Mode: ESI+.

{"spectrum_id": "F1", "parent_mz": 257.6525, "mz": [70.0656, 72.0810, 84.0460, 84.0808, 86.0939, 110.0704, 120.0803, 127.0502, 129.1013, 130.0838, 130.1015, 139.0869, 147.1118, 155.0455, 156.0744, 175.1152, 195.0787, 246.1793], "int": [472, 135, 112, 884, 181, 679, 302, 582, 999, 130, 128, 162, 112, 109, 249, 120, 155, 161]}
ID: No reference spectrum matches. No confident formula. Retention 3.1 min.

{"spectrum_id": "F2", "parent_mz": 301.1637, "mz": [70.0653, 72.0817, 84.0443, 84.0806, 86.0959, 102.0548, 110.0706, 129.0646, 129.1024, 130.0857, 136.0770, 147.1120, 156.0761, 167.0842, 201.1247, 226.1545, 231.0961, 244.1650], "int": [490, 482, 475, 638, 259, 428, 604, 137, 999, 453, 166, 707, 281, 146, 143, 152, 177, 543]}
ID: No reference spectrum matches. No confident formula. Fragments with one fitting formula: 147.1120 C6H15N2O2+, 130.0857 C6H12NO2+, 129.0646 C5H9N2O2+, 110.0706 C5H8N3+, 102.0548 C4H8NO2+, 86.0959 C5H12N+, 84.0806 C5H10N+, 84.0443 C4H6NO+, 70.0653 C4H8N+. Commonly read as 110.0706 (histidine immonium), 86.0959 (leucine or isoleucine immonium), 84.0806 (lysine or pipecolate immonium), though other structures fit. Retention 3.2 min.

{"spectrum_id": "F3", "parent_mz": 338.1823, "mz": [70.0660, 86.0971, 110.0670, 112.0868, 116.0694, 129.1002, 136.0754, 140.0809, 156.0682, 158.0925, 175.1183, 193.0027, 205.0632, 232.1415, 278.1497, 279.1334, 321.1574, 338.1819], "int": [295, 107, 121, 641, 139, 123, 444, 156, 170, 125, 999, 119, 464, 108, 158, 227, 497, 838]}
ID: [M+H]+ of C15H23N5O4; a weak lead is Arginyltyrosine, N=C(N)NCCCC(N)C(=O)NC(Cc1ccc(O)cc1)C(=O)O or something close to it. Likely class: Carboxylic acids and derivatives. (p = 0.51). Retention 0.6 min.
Annotated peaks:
338.1819 precursor
279.1334 C14H19N2O4+
278.1497 C14H20N3O3+
205.0632 C13H7N3+•
175.1183 C6H15N4O2+
158.0925 C6H12N3O2+
156.0682 C10H8N2+•
140.0809 C6H10N3O+
136.0754 C8H10NO+
116.0694 C5H10NO2+
112.0868 C5H10N3+
Ranked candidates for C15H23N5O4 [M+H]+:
Arginyltyrosine, N=C(N)NCCCC(N)C(=O)NC(Cc1ccc(O)cc1)C(=O)O (0.44)
Kyotorphin, N=C(N)NCCCC(NC(=O)C(N)Cc1ccc(O)cc1)C(=O)O (0.25)
other (0.31)

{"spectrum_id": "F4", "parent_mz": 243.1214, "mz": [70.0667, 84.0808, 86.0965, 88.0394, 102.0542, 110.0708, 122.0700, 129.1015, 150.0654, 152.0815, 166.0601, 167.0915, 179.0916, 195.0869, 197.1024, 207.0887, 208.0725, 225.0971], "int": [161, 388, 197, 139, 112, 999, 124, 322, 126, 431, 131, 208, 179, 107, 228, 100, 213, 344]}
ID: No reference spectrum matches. No confident formula. Fragments with one fitting formula: 122.0700 C6H8N3+, 86.0965 C5H12N+, 84.0808 C5H10N+. Commonly read as 86.0965 (leucine or isoleucine immonium), 84.0808 (lysine or pipecolate immonium), though other structures fit. Retention 3.2 min.

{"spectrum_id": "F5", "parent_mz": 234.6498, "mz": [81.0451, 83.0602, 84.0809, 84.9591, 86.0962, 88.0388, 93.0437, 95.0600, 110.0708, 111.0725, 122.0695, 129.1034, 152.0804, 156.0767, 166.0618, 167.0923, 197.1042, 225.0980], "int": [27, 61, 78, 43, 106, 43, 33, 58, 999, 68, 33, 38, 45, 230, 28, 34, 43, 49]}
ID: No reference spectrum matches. No confident formula. Retention 0.8 min.

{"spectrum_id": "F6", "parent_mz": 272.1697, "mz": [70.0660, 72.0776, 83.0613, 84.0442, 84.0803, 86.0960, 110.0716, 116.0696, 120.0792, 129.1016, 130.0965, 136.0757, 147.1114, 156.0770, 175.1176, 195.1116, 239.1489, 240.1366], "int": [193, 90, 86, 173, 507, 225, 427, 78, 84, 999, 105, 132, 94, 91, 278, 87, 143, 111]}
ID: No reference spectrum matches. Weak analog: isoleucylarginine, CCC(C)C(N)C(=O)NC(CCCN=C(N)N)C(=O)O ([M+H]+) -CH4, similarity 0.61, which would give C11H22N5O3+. No confident formula. Fragments with one fitting formula: 147.1114 C6H15N2O2+, 130.0965 C5H12N3O+, 84.0442 C4H6NO+. Commonly read as 84.0442 (glutamate or glutamine fragment), though other structures fit. Retention 3.1 min.

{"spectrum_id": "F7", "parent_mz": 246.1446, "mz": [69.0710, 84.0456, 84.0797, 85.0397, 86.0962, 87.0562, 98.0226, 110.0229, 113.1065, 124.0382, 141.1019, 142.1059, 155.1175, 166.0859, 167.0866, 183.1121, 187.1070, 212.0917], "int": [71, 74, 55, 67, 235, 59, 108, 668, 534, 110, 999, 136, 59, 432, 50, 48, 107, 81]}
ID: [M+H]+ of C10H19N3O4; a weak lead is Asn-Leu, CC(C)CC(NC(=O)C(N)CC(N)=O)C(=O)O or something close to it. (p = 0.64). Retention 1.4 min.
Annotated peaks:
187.1070 C8H15N2O3+
183.1121 C9H15N2O2+
166.0859 C9H12NO2+
155.1175 C8H15N2O+
141.1019 C7H13N2O+
124.0382 C6H6NO2+
113.1065 C6H13N2+
110.0229 C5H4NO2+
98.0226 C4H4NO2+
86.0962 C5H12N+
85.0397 C3H5N2O+
84.0797 C5H10N+
Ranked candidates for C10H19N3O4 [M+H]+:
Asn-Leu, CC(C)CC(NC(=O)C(N)CC(N)=O)C(=O)O (0.64)
Asparaginyl-Isoleucine, CCC(C)C(NC(=O)C(N)CC(N)=O)C(=O)O (0.04)
other (0.32)

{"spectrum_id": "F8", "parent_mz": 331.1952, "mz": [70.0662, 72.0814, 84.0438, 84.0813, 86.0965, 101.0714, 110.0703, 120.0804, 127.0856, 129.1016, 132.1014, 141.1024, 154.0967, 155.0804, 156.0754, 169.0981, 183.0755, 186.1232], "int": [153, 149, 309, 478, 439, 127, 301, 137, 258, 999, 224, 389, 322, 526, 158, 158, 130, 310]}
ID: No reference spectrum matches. No confident formula. Fragments with one fitting formula: 156.0754 C6H10N3O2+, 154.0967 C7H12N3O+, 132.1014 C6H14NO2+, 110.0703 C5H8N3+, 101.0714 C4H9N2O+, 86.0965 C5H12N+, 84.0813 C5H10N+, 84.0438 C4H6NO+. Commonly read as 110.0703 (histidine immonium), 86.0965 (leucine or isoleucine immonium), 84.0813 (lysine or pipecolate immonium), though other structures fit. Retention 3.3 min.

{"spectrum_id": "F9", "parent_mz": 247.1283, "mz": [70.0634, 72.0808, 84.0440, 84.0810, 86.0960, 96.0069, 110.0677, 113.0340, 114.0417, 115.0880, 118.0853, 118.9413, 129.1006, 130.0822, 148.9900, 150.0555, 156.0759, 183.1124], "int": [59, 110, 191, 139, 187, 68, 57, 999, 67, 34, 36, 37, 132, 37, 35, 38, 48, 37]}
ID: Best ion formula, uncertain: C10H19N2O5+. (p = 0.53). Retention 0.6 min.
Annotated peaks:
113.0340 C4H5N2O2+
96.0069 C4H2NO2+
86.0960 C5H12N+
84.0810 C5H10N+
84.0440 C4H6NO+
72.0808 C4H10N+

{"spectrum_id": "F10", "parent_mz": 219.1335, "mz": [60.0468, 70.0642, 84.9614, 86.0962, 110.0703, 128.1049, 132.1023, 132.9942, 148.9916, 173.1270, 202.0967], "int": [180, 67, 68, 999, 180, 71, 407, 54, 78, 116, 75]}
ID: Likely formula C9H18N2O4 ([M+H]+, ion C9H19N2O4+). Likely class: Carboxylic acids and derivatives. This scan alone may not settle the call. (p = 0.93). Retention 1.3 min.
Annotated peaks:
173.1270 C8H17N2O2+
132.1023 C6H14NO2+
86.0962 C5H12N+
70.0642 C4H8N+
Ranked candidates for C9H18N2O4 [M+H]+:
Serylleucine, CC(C)CC(NC(=O)C(N)CO)C(=O)O (0.30)
Ser-Ile, CCC(C)C(NC(=O)C(N)CO)C(=O)O (0.12)
other (0.58)

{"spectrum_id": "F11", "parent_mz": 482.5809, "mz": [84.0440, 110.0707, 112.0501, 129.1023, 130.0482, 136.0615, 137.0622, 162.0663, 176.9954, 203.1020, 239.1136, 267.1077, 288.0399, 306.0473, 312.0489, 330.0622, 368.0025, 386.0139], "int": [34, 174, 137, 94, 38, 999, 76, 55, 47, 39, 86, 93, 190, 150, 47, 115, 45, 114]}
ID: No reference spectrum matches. No confident formula. Fragments with one fitting formula: 110.0707 C5H8N3+. Commonly read as 110.0707 (histidine immonium), though other structures fit. Retention 3.1 min.

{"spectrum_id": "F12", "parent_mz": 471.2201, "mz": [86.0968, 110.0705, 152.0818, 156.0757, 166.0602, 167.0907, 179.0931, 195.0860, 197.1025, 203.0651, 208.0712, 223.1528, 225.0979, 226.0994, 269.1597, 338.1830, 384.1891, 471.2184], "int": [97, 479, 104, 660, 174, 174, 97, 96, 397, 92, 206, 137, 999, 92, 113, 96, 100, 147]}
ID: Likely formula C19H30N6O8 ([M+H]+, ion C19H31N6O8+). Likely class: Polypeptides. (p = 0.90). Retention 0.8 min.
Annotated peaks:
471.2184 precursor
225.0979 C9H13N4O3+
223.1528 C10H23O5+
208.0712 C9H10N3O3+
203.0651 C7H11N2O5+
197.1025 C8H13N4O2+
167.0907 C6H15O5+
166.0602 C7H8N3O2+
156.0757 C6H10N3O2+
152.0818 C7H10N3O+
110.0705 C5H8N3+
86.0968 C5H12N+

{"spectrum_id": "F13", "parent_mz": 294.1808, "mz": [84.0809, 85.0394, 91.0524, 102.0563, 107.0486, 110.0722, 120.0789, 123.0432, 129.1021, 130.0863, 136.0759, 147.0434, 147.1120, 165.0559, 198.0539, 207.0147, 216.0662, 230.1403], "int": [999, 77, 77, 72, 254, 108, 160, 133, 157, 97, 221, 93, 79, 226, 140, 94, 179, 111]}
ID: [M+H]+ of C15H23N3O3; a weak lead is Lysylphenylalanine, NCCCCC(N)C(=O)NC(Cc1ccccc1)C(=O)O or something close to it. Likely class: Carboxylic acids and derivatives. (p = 0.54). Retention 0.9 min.
Annotated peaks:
230.1403 C14H18N2O+•
165.0559 C12H7N+•
147.1120 C6H15N2O2+
147.0434 C9H7O2+
136.0759 C8H10NO+
130.0863 C6H12NO2+
123.0432 C7H7O2+
107.0486 C7H7O+
85.0394 C3H5N2O+
84.0809 C5H10N+
Ranked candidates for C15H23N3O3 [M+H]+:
Lysylphenylalanine, NCCCCC(N)C(=O)NC(Cc1ccccc1)C(=O)O (0.54)
phenylalanyllysine, NCCCCC(NC(=O)C(N)Cc1ccccc1)C(=O)O (0.06)
other (0.40)

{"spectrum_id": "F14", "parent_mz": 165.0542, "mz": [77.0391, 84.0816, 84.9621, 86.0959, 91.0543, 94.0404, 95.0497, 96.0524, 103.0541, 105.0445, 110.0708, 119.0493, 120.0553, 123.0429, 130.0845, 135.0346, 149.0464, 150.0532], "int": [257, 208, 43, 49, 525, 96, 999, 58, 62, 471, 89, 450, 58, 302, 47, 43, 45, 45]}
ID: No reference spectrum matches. No confident formula. Neutral losses: C2H2O to 123.0429, CH2O2 to 119.0493, C2H2O3 to 91.0543. Fragments with one fitting formula: 105.0445 C6H5N2+, 103.0541 C8H7+, 91.0543 C7H7+, 77.0391 C6H5+. Commonly read as 91.0543 (benzyl or tropylium), though other structures fit. Retention 0.5 min.

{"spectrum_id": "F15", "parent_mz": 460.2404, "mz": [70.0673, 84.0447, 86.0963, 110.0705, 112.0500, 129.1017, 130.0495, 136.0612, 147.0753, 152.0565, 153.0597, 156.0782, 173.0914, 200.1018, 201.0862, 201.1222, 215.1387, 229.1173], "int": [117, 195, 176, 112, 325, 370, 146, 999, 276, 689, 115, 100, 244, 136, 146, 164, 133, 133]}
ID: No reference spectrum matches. No confident formula. Fragments with one fitting formula: 173.0914 C7H13N2O3+, 147.0753 C5H11N2O3+, 130.0495 C5H8NO3+, 112.0500 C4H6N3O+, 110.0705 C5H8N3+, 86.0963 C5H12N+, 84.0447 C4H6NO+. Commonly read as 86.0963 (leucine or isoleucine immonium), 84.0447 (glutamate or glutamine fragment), though other structures fit. Retention 3.2 min.

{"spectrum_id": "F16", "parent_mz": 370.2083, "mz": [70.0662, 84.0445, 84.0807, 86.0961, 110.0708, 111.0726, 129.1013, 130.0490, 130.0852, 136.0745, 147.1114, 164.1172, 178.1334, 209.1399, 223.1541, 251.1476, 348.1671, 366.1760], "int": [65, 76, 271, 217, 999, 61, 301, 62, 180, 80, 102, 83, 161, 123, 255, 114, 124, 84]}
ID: [M+H]+ of C16H27N5O5; a weak lead is CC(C)CC(NC(=O)C(NC(=O)C(N)Cc1cnc[nH]1)C(C)O)C(=O)O or something close to it. (p = 0.50). Retention 3.3 min.
Annotated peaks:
178.1334 C10H16N3+
164.1172 C9H14N3+
147.1114 C6H15N2O2+
136.0745 C8H10NO+
130.0852 C6H12NO2+
130.0490 C5H8NO3+
110.0708 C5H8N3+
86.0961 C5H12N+
84.0807 C5H10N+
84.0445 C4H6NO+

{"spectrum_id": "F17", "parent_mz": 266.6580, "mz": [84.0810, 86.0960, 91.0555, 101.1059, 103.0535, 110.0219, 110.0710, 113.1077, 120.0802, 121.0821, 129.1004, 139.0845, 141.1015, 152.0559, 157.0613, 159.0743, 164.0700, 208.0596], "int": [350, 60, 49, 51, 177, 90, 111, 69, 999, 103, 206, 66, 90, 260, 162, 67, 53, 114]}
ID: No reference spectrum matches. No confident formula. Retention 1.4 min.

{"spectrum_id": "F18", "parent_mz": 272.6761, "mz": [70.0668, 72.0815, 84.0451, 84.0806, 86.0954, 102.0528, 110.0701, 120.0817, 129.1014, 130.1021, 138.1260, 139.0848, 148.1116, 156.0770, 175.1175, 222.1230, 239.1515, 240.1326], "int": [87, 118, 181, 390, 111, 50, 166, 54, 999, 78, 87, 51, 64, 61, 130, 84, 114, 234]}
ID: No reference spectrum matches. No confident formula. Retention 3.2 min.

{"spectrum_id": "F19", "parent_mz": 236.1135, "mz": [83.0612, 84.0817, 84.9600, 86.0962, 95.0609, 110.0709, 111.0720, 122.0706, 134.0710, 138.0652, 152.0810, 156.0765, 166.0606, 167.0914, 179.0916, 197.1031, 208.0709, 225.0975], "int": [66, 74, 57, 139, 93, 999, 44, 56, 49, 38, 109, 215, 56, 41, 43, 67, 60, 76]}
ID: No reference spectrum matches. Ranked ion formulas (unconfirmed): C10H14N5O2+ 0.47. Fragments with one fitting formula: 152.0810 C7H10N3O+, 122.0706 C6H8N3+, 86.0962 C5H12N+. Retention 0.7 min.

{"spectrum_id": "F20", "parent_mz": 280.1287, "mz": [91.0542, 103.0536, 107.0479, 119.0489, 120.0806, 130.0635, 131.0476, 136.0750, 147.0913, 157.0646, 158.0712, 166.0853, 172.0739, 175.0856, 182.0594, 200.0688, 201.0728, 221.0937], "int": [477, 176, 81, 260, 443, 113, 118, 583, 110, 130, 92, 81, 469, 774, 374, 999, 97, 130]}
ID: [M+H]+ of C13H17N3O4; probably asparaginyl-phenylalanine, NC(=O)CC(N)C(=O)NC(Cc1ccccc1)C(=O)O or a near isomer. Likely class: Carboxylic acids and derivatives. (p = 0.77). Retention 2.7 min.
Annotated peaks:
200.0688 C12H10NO2+
182.0594 C12H8NO+
175.0856 C10H11N2O+
166.0853 C9H12NO2+
158.0712 C9H8N3+
157.0646 C11H9O+
147.0913 C9H11N2+
136.0750 C8H10NO+
131.0476 C7H5N3+•
119.0489 C8H7O+
107.0479 C7H7O+
103.0536 C8H7+
91.0542 C7H7+
Ranked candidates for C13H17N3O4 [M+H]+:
asparaginyl-phenylalanine, NC(=O)CC(N)C(=O)NC(Cc1ccccc1)C(=O)O (0.77)
other (0.23)

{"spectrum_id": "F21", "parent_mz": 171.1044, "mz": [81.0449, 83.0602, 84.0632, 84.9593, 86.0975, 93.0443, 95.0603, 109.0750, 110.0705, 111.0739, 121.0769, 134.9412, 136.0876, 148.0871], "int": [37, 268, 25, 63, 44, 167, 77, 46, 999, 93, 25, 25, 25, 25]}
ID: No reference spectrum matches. No confident formula. Retention 1.5 min.

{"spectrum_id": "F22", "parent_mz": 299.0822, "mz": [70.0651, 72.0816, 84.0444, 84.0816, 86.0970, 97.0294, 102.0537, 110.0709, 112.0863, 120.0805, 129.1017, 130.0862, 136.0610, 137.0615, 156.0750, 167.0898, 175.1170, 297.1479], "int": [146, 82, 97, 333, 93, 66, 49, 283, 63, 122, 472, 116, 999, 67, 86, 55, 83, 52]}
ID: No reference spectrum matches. No confident formula. Fragments with one fitting formula: 130.0862 C6H12NO2+, 112.0863 C5H10N3+, 84.0444 C4H6NO+, 70.0651 C4H8N+. Retention 3.3 min.

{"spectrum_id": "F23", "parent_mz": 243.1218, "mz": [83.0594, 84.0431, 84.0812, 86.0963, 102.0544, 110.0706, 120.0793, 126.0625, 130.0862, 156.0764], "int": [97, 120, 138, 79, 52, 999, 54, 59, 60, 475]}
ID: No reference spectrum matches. No confident formula. Fragments with one fitting formula: 110.0706 C5H8N3+, 86.0963 C5H12N+, 84.0812 C5H10N+, 83.0594 C4H7N2+. Commonly read as 110.0706 (histidine immonium), though other structures fit. Retention 1.2 min.

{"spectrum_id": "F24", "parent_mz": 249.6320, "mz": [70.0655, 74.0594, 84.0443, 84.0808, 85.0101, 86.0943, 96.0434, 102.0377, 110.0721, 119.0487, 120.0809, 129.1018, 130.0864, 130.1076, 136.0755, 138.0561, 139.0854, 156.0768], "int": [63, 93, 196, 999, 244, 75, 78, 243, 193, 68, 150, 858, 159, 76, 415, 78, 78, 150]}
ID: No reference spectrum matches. No confident formula. Retention 0.9 min.

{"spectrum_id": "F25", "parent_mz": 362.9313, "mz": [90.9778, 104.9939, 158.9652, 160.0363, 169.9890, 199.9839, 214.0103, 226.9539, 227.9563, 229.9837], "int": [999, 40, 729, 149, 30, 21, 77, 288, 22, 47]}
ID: Likely salt cluster ion: C2H9O10SNa6+. (p = 0.97). Retention 0.3 min.

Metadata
Source: Rattus norvegicus
Mass spectrometer: impact
Material: cecal content
Method: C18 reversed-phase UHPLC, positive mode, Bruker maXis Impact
